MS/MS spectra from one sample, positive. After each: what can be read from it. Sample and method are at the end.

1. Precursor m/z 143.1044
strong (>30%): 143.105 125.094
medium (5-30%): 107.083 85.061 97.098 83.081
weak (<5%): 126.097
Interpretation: Tentative composition C6H16NaO2+. Another ion of the same compound would help confirm this. (p = 0.85). Observed at 90 s.
Assigned peaks: m/z 143.105 C6H16NaO2+ (precursor) | m/z 125.094 C6H14NaO+

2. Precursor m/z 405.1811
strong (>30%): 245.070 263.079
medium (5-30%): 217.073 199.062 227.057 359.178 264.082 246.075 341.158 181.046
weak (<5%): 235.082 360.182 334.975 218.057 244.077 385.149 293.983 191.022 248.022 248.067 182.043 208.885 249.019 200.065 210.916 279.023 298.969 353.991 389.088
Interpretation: Tentative composition C24H25N2O4+. A better scan would help confirm this. (p = 0.73). Observed at 92 s.
Assigned peaks: m/z 263.079 C16H11N2O2+ | m/z 245.070 C16H9N2O+ | m/z 217.073 C15H9N2+

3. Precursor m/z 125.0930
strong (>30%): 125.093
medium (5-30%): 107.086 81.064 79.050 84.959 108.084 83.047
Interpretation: Tentative composition C6H14NaO+. A better scan would help confirm this. Observed at 96 s.

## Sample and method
Organism: Homo sapiens
Instrument: maXis
Sample: material: skin; clinical group: healthy
Dataset: DrugMetabolism
Tags: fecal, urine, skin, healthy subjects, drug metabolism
